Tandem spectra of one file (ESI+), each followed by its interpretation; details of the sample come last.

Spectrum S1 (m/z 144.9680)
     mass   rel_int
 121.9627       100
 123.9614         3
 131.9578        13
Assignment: Likely inorganic or metal-containing ion. RT = 6.8 min

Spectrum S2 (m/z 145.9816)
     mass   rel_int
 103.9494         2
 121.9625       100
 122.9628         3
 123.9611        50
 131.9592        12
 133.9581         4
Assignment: Likely inorganic or metal-containing ion. RT = 6.6 min

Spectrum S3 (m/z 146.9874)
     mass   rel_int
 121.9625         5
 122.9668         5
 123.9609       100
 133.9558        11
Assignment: Likely inorganic or metal-containing ion. RT = 7.1 min

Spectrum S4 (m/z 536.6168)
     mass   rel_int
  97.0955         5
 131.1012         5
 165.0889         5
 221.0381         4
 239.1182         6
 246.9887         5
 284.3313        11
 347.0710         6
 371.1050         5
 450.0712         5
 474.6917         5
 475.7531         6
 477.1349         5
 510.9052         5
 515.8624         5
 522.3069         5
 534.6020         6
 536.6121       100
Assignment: Tentative composition C37H78N+. The call may need more than this one scan. RT = 5.4 min

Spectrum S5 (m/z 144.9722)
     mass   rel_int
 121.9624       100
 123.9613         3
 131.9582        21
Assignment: Likely inorganic or metal-containing ion. RT = 4.9 min

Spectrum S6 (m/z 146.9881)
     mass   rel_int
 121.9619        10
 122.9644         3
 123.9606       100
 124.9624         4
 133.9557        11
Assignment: Likely inorganic or metal-containing ion. RT = 6.1 min

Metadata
Sample origin: Homo sapiens
Mass spectrometer: maXis
Study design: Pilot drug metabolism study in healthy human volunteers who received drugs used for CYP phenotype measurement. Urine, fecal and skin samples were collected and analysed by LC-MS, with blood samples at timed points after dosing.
Run details: run type: standard
Dataset: DrugMetabolism
